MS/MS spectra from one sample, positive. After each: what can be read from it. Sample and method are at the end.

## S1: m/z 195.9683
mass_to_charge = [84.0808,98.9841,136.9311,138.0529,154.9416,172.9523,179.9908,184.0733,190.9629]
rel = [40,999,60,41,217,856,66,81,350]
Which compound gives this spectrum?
Reads as inorganic or metal-containing ion. A better scan would help confirm this. Retention 17 s.

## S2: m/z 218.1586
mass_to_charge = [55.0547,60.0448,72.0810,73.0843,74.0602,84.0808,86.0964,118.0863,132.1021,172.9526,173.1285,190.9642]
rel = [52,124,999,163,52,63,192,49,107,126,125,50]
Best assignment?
C10H21N2O3+; most likely C10H20N2O3 as [M+H]+. No structure assigned. Class: Carboxylic acids and derivatives. The selected precursor is its M+1 isotope peak. Retention 34 s.

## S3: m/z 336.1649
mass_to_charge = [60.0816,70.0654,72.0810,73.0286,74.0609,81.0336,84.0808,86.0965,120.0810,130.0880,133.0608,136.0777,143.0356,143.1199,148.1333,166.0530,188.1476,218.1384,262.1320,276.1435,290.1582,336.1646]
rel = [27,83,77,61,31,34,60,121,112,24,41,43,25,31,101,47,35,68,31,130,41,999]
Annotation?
Tentative formulas, best first: C14H26NO8+ 0.75; C18H26NO3S+ 0.14. Under C14H26NO8+: fragments: 290.1582 C13H24NO6+, 276.1435 C12H22NO6+, 218.1384 C10H20NO4+, 148.1333 C7H18NO2+, 120.0810 C8H10N+, 86.0965 C5H12N+, 84.0808 C5H10N+, 81.0336 C5H5O+, 74.0609 C3H8NO+, 73.0286 C3H5O2+, 72.0810 C4H10N+, 70.0654 C4H8N+, 60.0816 C3H10N+. Precursor loses CH2O2 to 290.1582, C2H4O2 to 276.1435. Retention 37 s.

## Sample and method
Species: Mus musculus
MS platform: Q-Exactive
Preparation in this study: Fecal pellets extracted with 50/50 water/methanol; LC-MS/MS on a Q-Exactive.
Sample: extract: 50/50 water/methanol; cage: 11; dose: 4 weeks; medium: high-fat diet; genotype: LDLR knockout; material: feces; time: collection 4; treatment: room air control; latitude and longitude as deposited: 32.84 N, 117.26 W; setting: On counter
Project: Mouse Fecal Metabolites
